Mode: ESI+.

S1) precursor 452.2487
peak_list = [(101.0598, 496, "C5H9O2+"), (109.0649, 373, "C7H9O+"), (111.0805, 579, "C7H11O+"), (113.0598, 999, "C6H9O2+"), (115.0755, 505, "C6H11O2+"), (121.1013, 179, "C9H13+"), (123.0805, 858, "C8H11O+"), (131.0704, 498, "C6H11O3+"), (137.0961, 213, "C9H13O+"), (141.0912, 308, "C8H13O2+")]
Call: Ion formula probably C20H38NO10+. RT 6.6 min.

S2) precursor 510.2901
peak_list = [(101.0599, 671, "C5H9O2+"), (109.0649, 311, "C7H9O+"), (111.0805, 571, "C7H11O+"), (113.0598, 999, "C6H9O2+"), (115.0754, 521, "C6H11O2+"), (123.0805, 963, "C8H11O+"), (125.0598, 228, "C7H9O2+"), (131.0704, 452, "C6H11O3+"), (137.0963, 249, "C9H13O+"), (157.0862, 254, "C8H13O3+")]
Call: Ion formula probably C23H44NO11+. This ion alone may not settle the call. RT 6.7 min.

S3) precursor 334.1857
peak_list = [(101.0599, 773, "C5H9O2+"), (109.0649, 682, "C7H9O+"), (111.0806, 510, "C7H11O+"), (113.0598, 999, "C6H9O2+"), (115.0755, 820, "C6H11O2+"), (123.0806, 503, "C8H11O+"), (131.0705, 415, "C6H11O3+"), (139.0755, 297, "C8H11O2+ (C7H17NO5 lost)"), (149.0600, 303, "C9H9O2+ (C6H19NO5 lost)"), (169.0861, 690, "C9H13O3+ (C6H15NO4 lost)")]
Call: Ion C15H28NO7+, likely [M+NH4]+ of C15H24O7; structure open. RT 6.8 min.

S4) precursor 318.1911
peak_list = [(101.0599, 934, "C5H9O2+"), (109.1013, 849, "C8H13+"), (111.0806, 493, "C7H11O+"), (113.0598, 985, "C6H9O2+"), (115.0755, 835, "C6H11O2+"), (123.0806, 999, "C8H11O+ (C7H17NO5 lost)"), (137.0962, 483, "C9H13O+ (C6H15NO5 lost)"), (157.0862, 526, "C8H13O3+ (C7H15NO3 lost)"), (169.0862, 390, "C9H13O3+ (C6H15NO3 lost)"), (277.1049, 453)]
Call: Ion C15H28NO6+, likely [M+NH4]+ of C15H24O6; structure open. RT 6.8 min.

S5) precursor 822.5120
peak_list = [(120.0808, 362, "C8H10N+"), (123.0805, 311, "C8H11O+"), (187.1442, 391, "C9H19N2O2+"), (215.1393, 996, "C10H19N2O3+"), (219.1490, 312, "C13H19N2O+"), (247.1446, 379, "C14H19N2O2+"), (249.1602, 608, "C14H21N2O2+"), (261.1600, 477, "C15H21N2O2+"), (328.2234, 999), (443.2654, 292)]
Call: Ion C44H68N7O8+, likely [M+H]+ of C44H67N7O8; structure open. RT 6.8 min.

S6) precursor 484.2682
peak_list = [(101.0598, 45, "C5H9O2+"), (106.0499, 127, "C3H8NO3+"), (113.0598, 56, "C6H9O2+"), (123.0417, 51), (123.0806, 80, "C8H11O+"), (155.0105, 237, "C3H8O5P+"), (299.2581, 999, "C18H35O3+ (C3H8NO6P lost)"), (300.2615, 92), (312.2532, 56, "C18H34NO3+ (C3H9O6P lost)"), (379.2245, 121, "C18H36O6P+ (C3H7NO3 lost)")]
Call: Tentatively the lipid LPS 15:0 (C21H42NO9P, [M+H]+). RT 6.9 min.

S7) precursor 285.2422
peak_list = [(101.0598, 42, "C5H9O2+ (C12H24O lost)"), (109.0649, 47, "C7H9O+ (C10H24O2 lost)"), (109.1013, 81, "C8H13+ (C9H20O3 lost)"), (111.1169, 62, "C8H15+ (C9H18O3 lost)"), (113.0597, 55, "C6H9O2+ (C11H24O lost)"), (123.0805, 126, "C8H11O+ (C9H22O2 lost)"), (123.1168, 60, "C9H15+ (C8H18O3 lost)"), (209.1177, 43), (245.1286, 111), (285.2426, 999, "precursor")]
Call: Ion formula probably C17H33O3+. RT 7.0 min.

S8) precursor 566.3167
peak_list = [(101.0598, 612, "C5H9O2+"), (109.0650, 284, "C7H9O+"), (111.0805, 442, "C7H11O+"), (113.0597, 805, "C6H9O2+"), (115.0754, 486, "C6H11O2+"), (123.0805, 999, "C8H11O+"), (125.0596, 301, "C7H9O2+"), (131.0703, 239, "C6H11O3+"), (137.0961, 232, "C9H13O+"), (141.0911, 300, "C8H13O2+")]
Call: Ion C26H48NO12+, likely [M+NH4]+ of C26H44O12; structure open. RT 7.0 min.

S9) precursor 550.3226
peak_list = [(101.0598, 505, "C5H9O2+"), (109.0648, 295, "C7H9O+"), (109.1013, 268, "C8H13+"), (111.0805, 600, "C7H11O+"), (113.0598, 999, "C6H9O2+"), (115.0754, 443, "C6H11O2+"), (121.1012, 352, "C9H13+"), (123.0805, 966, "C8H11O+"), (137.0963, 263, "C9H13O+"), (139.0754, 283, "C8H11O2+")]
Call: Ion C26H48NO11+, likely [M+NH4]+ of C26H44O11; structure open. RT 7.1 min.

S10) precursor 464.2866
peak_list = [(101.0598, 463, "C5H9O2+"), (109.0649, 407, "C7H9O+"), (111.0805, 412, "C7H11O+"), (113.0598, 773, "C6H9O2+"), (115.0754, 530, "C6H11O2+"), (121.1013, 263, "C9H13+"), (123.0805, 999, "C8H11O+"), (125.0597, 244, "C7H9O2+"), (137.0963, 325, "C9H13O+"), (169.0860, 419, "C9H13O3+")]
Call: Ion C22H42NO9+, likely [M+NH4]+ of C22H38O9; structure open. RT 7.1 min.

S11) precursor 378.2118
peak_list = [(101.0598, 716, "C5H9O2+"), (109.0650, 403, "C7H9O+"), (111.0806, 751, "C7H11O+"), (113.0598, 810, "C6H9O2+"), (115.0755, 860, "C6H11O2+"), (123.0805, 999, "C8H11O+"), (131.0703, 351, "C6H11O3+"), (137.0963, 311, "C9H13O+"), (141.0911, 671, "C8H13O2+"), (142.0991, 313)]
Call: Ion formula probably C17H32NO8+. RT 7.1 min.

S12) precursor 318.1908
peak_list = [(101.0598, 880, "C5H9O2+"), (109.1013, 616, "C8H13+"), (113.0598, 999, "C6H9O2+"), (115.0755, 939, "C6H11O2+"), (123.0806, 902, "C8H11O+ (C7H17NO5 lost)"), (137.0962, 481, "C9H13O+ (C6H15NO5 lost)"), (157.0862, 551, "C8H13O3+ (C7H15NO3 lost)"), (169.0862, 544, "C9H13O3+ (C6H15NO3 lost)"), (277.1049, 742), (277.1777, 461)]
Call: Ion C15H28NO6+, likely [M+NH4]+ of C15H24O6; structure open. RT 7.2 min.

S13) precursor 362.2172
peak_list = [(101.0598, 552, "C5H9O2+"), (109.0650, 293, "C7H9O+"), (109.1014, 265, "C8H13+"), (111.0805, 450, "C7H11O+"), (113.0598, 999, "C6H9O2+"), (115.0755, 430, "C6H11O2+"), (121.1013, 274, "C9H13+"), (123.0805, 715, "C8H11O+"), (137.0961, 240, "C9H13O+"), (169.0862, 400, "C9H13O3+ (C8H19NO4 lost)")]
Call: Ion C17H32NO7+, likely [M+NH4]+ of C17H28O7; structure open. RT 7.2 min.

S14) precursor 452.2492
peak_list = [(101.0598, 698, "C5H9O2+"), (109.0649, 407, "C7H9O+"), (111.0806, 627, "C7H11O+"), (113.0598, 999, "C6H9O2+"), (115.0755, 546, "C6H11O2+"), (123.0806, 902, "C8H11O+"), (125.0597, 256, "C7H9O2+"), (131.0705, 404, "C6H11O3+"), (141.0910, 378, "C8H13O2+"), (299.2582, 703, "C18H35O3+ (C2H3NO7 lost)")]
Call: Ion formula probably C20H38NO10+. RT 7.2 min.

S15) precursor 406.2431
peak_list = [(101.0598, 554, "C5H9O2+"), (107.0856, 251, "C8H11+"), (109.0650, 443, "C7H9O+"), (111.0441, 252, "C6H7O2+"), (111.0805, 449, "C7H11O+"), (113.0598, 581, "C6H9O2+"), (115.0755, 561, "C6H11O2+"), (123.0805, 999, "C8H11O+"), (125.0599, 337, "C7H9O2+"), (169.0861, 606, "C9H13O3+")]
Call: Ion C19H36NO8+, likely [M+NH4]+ of C19H32O8; structure open. RT 7.2 min.

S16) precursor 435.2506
peak_list = [(101.0599, 283, "C5H9O2+"), (111.0807, 217, "C7H11O+"), (113.0598, 351, "C6H9O2+"), (115.0756, 229, "C6H11O2+"), (123.0806, 380, "C8H11O+"), (137.0000, 348, "C3H6O4P+"), (155.0106, 817, "C3H8O5P+"), (211.0368, 183, "C6H12O6P+"), (299.2585, 999, "C18H35O3+ (C3H5O4P lost)"), (435.2510, 386, "precursor")]
Call: Ion formula probably C21H40O7P+. This ion alone may not settle the call. RT 7.3 min.

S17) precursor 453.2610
peak_list = [(109.1013, 45, "C8H13+"), (155.0105, 290, "C3H8O5P+"), (299.2583, 999, "C18H35O3+ (C3H7O5P lost)"), (300.2616, 109), (435.2510, 101, "C21H40O7P+ (H2O lost)")]
Call: Probably LPG 15:0, C21H43O9P, as [M+H-H2O]+. RT 7.3 min.

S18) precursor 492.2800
peak_list = [(101.0599, 564, "C5H9O2+"), (111.0805, 651, "C7H11O+"), (113.0598, 739, "C6H9O2+"), (115.0755, 428, "C6H11O2+"), (123.0805, 753, "C8H11O+"), (131.0705, 292, "C6H11O3+"), (169.0859, 301, "C9H13O3+"), (176.9926, 441), (195.0031, 999), (299.2585, 565, "C18H35O3+ (C5H7NO7 lost)")]
Call: Ion formula probably C23H42NO10+. A better scan would help confirm this. RT 7.4 min.

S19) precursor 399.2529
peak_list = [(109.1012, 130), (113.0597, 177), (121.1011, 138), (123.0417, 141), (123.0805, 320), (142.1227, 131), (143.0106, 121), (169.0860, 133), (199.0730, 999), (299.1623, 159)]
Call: Low-mass fragments fit 142.1227 C8H16NO+, 123.0805 C8H11O+, 121.1011 C9H13+, 113.0597 C6H9O2+, 109.1012 C8H13+. Formula: undetermined. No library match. RT 7.5 min.

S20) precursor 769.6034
peak_list = [(115.0867, 613, "C5H11N2O+"), (116.0707, 124, "C5H10NO2+"), (123.0805, 160, "C8H11O+"), (133.0972, 167, "C5H13N2O2+"), (202.1188, 367, "C8H16N3O3+"), (220.1294, 252, "C8H18N3O4+"), (308.2583, 234, "C19H34NO2+"), (509.3702, 101, "C27H49N4O5+"), (527.3806, 244, "C27H51N4O6+"), (769.6053, 999, "precursor")]
Call: Tentatively CC(C)CCCCCCCCCCCC(=O)OC(CCCCCCCCCCCC(C)C)CC(=O)NCC(=O)NC(CO)C(=O)NC(CCCN)C(=O)O or a related isomer (C42H80N4O8, [M+H]+). RT 7.6 min.
Possible structures for C42H80N4O8 [M+H]+ (probability): CC(C)CCCCCCCCCCCC(=O)OC(CCCCCCCCCCCC(C)C)CC(=O)NCC(=O)NC(CO)C(=O)NC(CCCN)C(=O)O, p=0.37; other, p=0.63

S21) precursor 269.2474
peak_list = [(109.1013, 999, "C8H13+ (C9H20O2 lost)"), (111.1169, 319, "C8H15+ (C9H18O2 lost)"), (121.1013, 334, "C9H13+ (C8H20O2 lost)"), (123.1169, 769, "C9H15+ (C8H18O2 lost)"), (127.1119, 408, "C8H15O+ (C9H18O lost)"), (137.1326, 426, "C10H17+ (C7H16O2 lost)"), (149.1327, 543), (163.1483, 329), (191.1795, 334, "C14H23+ (C3H10O2 lost)"), (233.2267, 361, "C17H29+ (2 H2O lost)")]
Call: Ion C17H33O2+, likely [M+H]+ of C17H32O2; structure open. RT 7.7 min.

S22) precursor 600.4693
peak_list = [(109.1012, 45, "C8H13+"), (113.0597, 65, "C6H9O2+"), (123.0416, 55), (123.0805, 119, "C8H11O+"), (130.0863, 115), (131.0704, 50, "C6H11O3+"), (133.0860, 999, "C6H13O3+"), (177.1122, 260, "C8H17O4+"), (221.1387, 41, "C10H21O5+"), (415.2540, 103, "C18H39O10+ (C12H27N lost)")]
Call: Likely Polidocanol, CCCCCCCCCCCCOCCOCCOCCOCCOCCOCCOCCOCCOCCO or a close isomer (C30H62O10, [M+NH4]+). Likely class: Organooxygen compounds. RT 7.8 min.
Possible structures for C30H62O10 [M+NH4]+ (probability): Polidocanol, CCCCCCCCCCCCOCCOCCOCCOCCOCCOCCOCCOCCOCCO, p=0.73; other, p=0.27

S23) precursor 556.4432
peak_list = [(113.0598, 53, "C6H9O2+"), (123.0418, 60), (123.0805, 88, "C8H11O+"), (130.0864, 134), (133.0860, 999, "C6H13O3+"), (177.1123, 281, "C8H17O4+"), (221.1386, 45, "C10H21O5+"), (283.1754, 42, "C12H27O7+"), (371.2280, 191, "C16H35O9+ (C12H27N lost)")]
Call: Tentatively Octaethylene glycol monododecyl ether, CCCCCCCCCCCCOCCOCCOCCOCCOCCOCCOCCOCCO or a related isomer (C28H58O9, [M+NH4]+). Likely class: Organooxygen compounds. RT 7.8 min.
Possible structures for C28H58O9 [M+NH4]+ (probability): Octaethylene glycol monododecyl ether, CCCCCCCCCCCCOCCOCCOCCOCCOCCOCCOCCOCCO, p=0.65; other, p=0.35

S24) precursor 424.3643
peak_list = [(109.1013, 46, "C8H13+"), (123.0417, 73), (123.0805, 83, "C8H11O+"), (130.0864, 84), (133.0860, 934), (151.0966, 85, "C6H15O4+"), (177.1123, 162), (195.1227, 65, "C8H19O5+"), (239.1491, 999, "C10H23O6+ (C12H27N lost)"), (240.1525, 59)]
Call: Likely Laureth-5, CCCCCCCCCCCCOCCOCCOCCOCCOCCO or a close isomer (C22H46O6, [M+NH4]+). Likely class: Organooxygen compounds. RT 7.8 min.
Possible structures for C22H46O6 [M+NH4]+ (probability): Laureth-5, CCCCCCCCCCCCOCCOCCOCCOCCOCCO, p=0.43; CCCCCCCCCCC(C)OCCOCCOCCOCCOCCO, p=0.17; CCCCCCCCCC(CC)OCCOCCOCCOCCOCCO, p=0.04; CCCCCCCC(CCCC)OCCOCCOCCOCCOCCO, p=0.03; other, p=0.33

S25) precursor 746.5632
peak_list = [(113.0597, 50, "C6H9O2+"), (115.0753, 40, "C6H11O2+"), (123.0417, 50), (123.0805, 76, "C8H11O+"), (130.0863, 147), (131.0705, 66, "C6H11O3+"), (133.0860, 999, "C6H13O3+"), (177.1124, 233, "C8H17O4+"), (221.1389, 45, "C10H21O5+")]
Call: Ion C37H80NO13+, likely [M+NH4]+ of C37H76O13; structure open. RT 7.9 min.
Possible structures for C37H76O13 [M+NH4]+ (probability): CCCCCCCCCCCCCOCCOCCOCCOCCOCCOCCOCCOCCOCCOCCOCCOCCO, p=0.20; CC(C)CCCCCCCCCCOCCOCCOCCOCCOCCOCCOCCOCCOCCOCCOCCOCCO, p=0.05; other, p=0.75

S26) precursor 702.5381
peak_list = [(123.0416, 55), (123.0805, 97, "C8H11O+"), (130.0864, 158), (131.0704, 56, "C6H11O3+"), (133.0860, 999, "C6H13O3+"), (177.1123, 236, "C8H17O4+"), (221.1382, 41, "C10H21O5+"), (503.3068, 43, "C22H47O12+ (C13H29N lost)")]
Call: Ion formula probably C35H76NO12+. A better scan would help confirm this. RT 8.0 min.
Possible structures for C35H72O12 [M+NH4]+ (probability): CCCCCCCCCCCCCOCCOCCOCCOCCOCCOCCOCCOCCOCCOCCOCCO, p=0.11; CC(C)CCCCCCCCCCOCCOCCOCCOCCOCCOCCOCCOCCOCCOCCOCCO, p=0.03; other, p=0.86

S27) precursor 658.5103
peak_list = [(113.0598, 48, "C6H9O2+"), (123.0417, 43), (123.0806, 67, "C8H11O+"), (130.0864, 113), (131.0704, 74, "C6H11O3+"), (133.0860, 999, "C6H13O3+"), (177.1123, 267, "C8H17O4+"), (221.1387, 50, "C10H21O5+"), (459.2799, 53, "C20H43O11+ (C13H29N lost)")]
Call: Ion C33H72NO11+, likely [M+NH4]+ of C33H68O11; structure open. Likely class: Organooxygen compounds. RT 8.0 min.
Possible structures for C33H68O11 [M+NH4]+ (probability): CCCCCCCCCCCC(C)OCCOCCOCCOCCOCCOCCOCCOCCOCCOCCO, p=0.15; C13-Alcohol-10-ethoxylate, CCCCCCCCCCCCCOCCOCCOCCOCCOCCOCCOCCOCCOCCOCCO, p=0.10; other, p=0.75

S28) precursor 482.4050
peak_list = [(123.0417, 59), (123.0805, 58, "C8H11O+"), (130.0863, 128), (133.0860, 999), (177.1123, 337), (195.1228, 79, "C8H19O5+"), (239.1490, 69, "C10H23O6+"), (283.1753, 650, "C12H27O7+ (C13H29N lost)"), (284.1792, 45)]
Call: Ion C25H56NO7+, likely [M+NH4]+ of C25H52O7; structure open. Likely class: Organooxygen compounds. RT 8.0 min.
Possible structures for C25H52O7 [M+NH4]+ (probability): CCCCCCCCCCCCCOCCOCCOCCOCCOCCOCCO, p=0.24; CCCCCCCCCCCC(C)OCCOCCOCCOCCOCCOCCO (in silico), p=0.08; other, p=0.68

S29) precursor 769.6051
peak_list = [(115.0867, 530, "C5H11N2O+"), (116.0707, 99, "C5H10NO2+"), (133.0973, 170, "C5H13N2O2+"), (202.1187, 423, "C8H16N3O3+"), (220.1294, 226, "C8H18N3O4+"), (308.2585, 258, "C19H34NO2+"), (491.3592, 94, "C26H51O8+"), (509.3700, 95, "C27H49N4O5+"), (527.3806, 276, "C27H51N4O6+"), (769.6055, 999, "precursor")]
Call: Tentatively CC(C)CCCCCCCCCCCC(=O)OC(CCCCCCCCCCCC(C)C)CC(=O)NCC(=O)NC(CO)C(=O)NC(CCCN)C(=O)O or a related isomer (C42H80N4O8, [M+H]+). RT 8.1 min.
Possible structures for C42H80N4O8 [M+H]+ (probability): CC(C)CCCCCCCCCCCC(=O)OC(CCCCCCCCCCCC(C)C)CC(=O)NCC(=O)NC(CO)C(=O)NC(CCCN)C(=O)O, p=0.37; other, p=0.63

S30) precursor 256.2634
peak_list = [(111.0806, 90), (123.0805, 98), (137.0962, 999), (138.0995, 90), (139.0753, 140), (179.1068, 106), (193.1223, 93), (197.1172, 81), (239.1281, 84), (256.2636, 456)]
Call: Ranked ion formulas (unconfirmed): C16H34NO+ 0.17. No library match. RT 8.2 min.

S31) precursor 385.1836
peak_list = [(109.1014, 199, "C8H13+"), (113.0596, 145, "C6H9O2+"), (123.0417, 700, "C5H8NaO2+"), (123.0805, 245, "C8H11O+"), (137.0573, 470, "C6H10NaO2+"), (179.1044, 142, "C9H16NaO2+"), (181.0837, 212, "C8H14NaO3+"), (183.0631, 251, "C7H12NaO4+"), (255.1205, 999, "C11H20NaO5+ (C6H10O3 lost)"), (385.1837, 628, "precursor")]
Call: Ion formula probably C17H30NaO8+. RT 8.2 min.

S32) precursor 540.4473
peak_list = [(113.0598, 60, "C6H9O2+"), (123.0417, 116), (123.0804, 81, "C8H11O+"), (130.0864, 121), (133.0860, 999), (177.1123, 255), (181.0835, 61), (239.1491, 65, "C10H23O6+"), (283.1749, 61, "C12H27O7+"), (327.2014, 300, "C14H31O8+")]
Call: Ion C28H62NO8+, likely [M+NH4]+ of C28H58O8; structure open. Likely class: Organooxygen compounds. RT 8.3 min.
Possible structures for C28H58O8 [M+NH4]+ (probability): CCCCCCCCCCCCCCOCCOCCOCCOCCOCCOCCOCCO, p=0.51; CCCCCCCCCCCCC(C)OCCOCCOCCOCCOCCOCCOCCO (in silico), p=0.03; other, p=0.46

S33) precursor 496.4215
peak_list = [(123.0417, 148), (123.0805, 131, "C8H11O+"), (130.0864, 166), (133.0860, 999), (137.0576, 75), (177.1123, 344), (195.1227, 94, "C8H19O5+"), (209.0789, 67), (239.1492, 77, "C10H23O6+"), (283.1753, 759, "C12H27O7+")]
Call: Ion C26H58NO7+, likely [M+NH4]+ of C26H54O7; structure open. Likely class: Organooxygen compounds. RT 8.3 min.
Possible structures for C26H54O7 [M+NH4]+ (probability): 3,6,9,12,15,18-Hexaoxadotriacontan-1-ol, CCCCCCCCCCCCCCOCCOCCOCCOCCOCCOCCO, p=0.43; CCCCCCCCCCCCC(C)OCCOCCOCCOCCOCCOCCO (in silico), p=0.07; other, p=0.50

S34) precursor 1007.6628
peak_list = [(118.1228, 261, "C6H16NO+"), (153.1275, 241, "C10H17O+"), (171.1381, 106, "C10H19O2+"), (212.1647, 251, "C12H22NO2+"), (240.1597, 999, "C13H22NO3+"), (321.2540, 177, "C19H33N2O2+"), (491.3847, 95, "C29H51N2O4+"), (598.4323, 159, "C33H60NO8+"), (679.5264, 634, "C39H71N2O7+"), (715.5477, 107, "C39H75N2O9+")]
Call: Tentatively CCCCCCCC(CC(=O)NC(CO)C(=O)NC(CO)CC(C)C)OC(=O)CC(CCCCCCC)OC(=O)CC(CCCCCCC)OC1OC(C)C(O)C(OC2OC(C)C(O)C(O)C2O)C1O or a related isomer (C51H94N2O17, [M+H]+). Likely class: Fatty Acyls. RT 8.3 min.
Possible structures for C51H94N2O17 [M+H]+ (probability): CCCCCCCC(CC(=O)NC(CO)C(=O)NC(CO)CC(C)C)OC(=O)CC(CCCCCCC)OC(=O)CC(CCCCCCC)OC1OC(C)C(O)C(OC2OC(C)C(O)C(O)C2O)C1O, p=0.19; other, p=0.81

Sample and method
Source: Pseudomonas sp. GM67
Mass spectrometer: Q Exactive
Material: culture supernatant
Strain: Pseudomonas sp. GM67
Method: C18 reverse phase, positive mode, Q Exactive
Medium: R2A
Extract: methanol-water (1:1)
Dataset: Populus trees 153 microbial isolates
MassIVE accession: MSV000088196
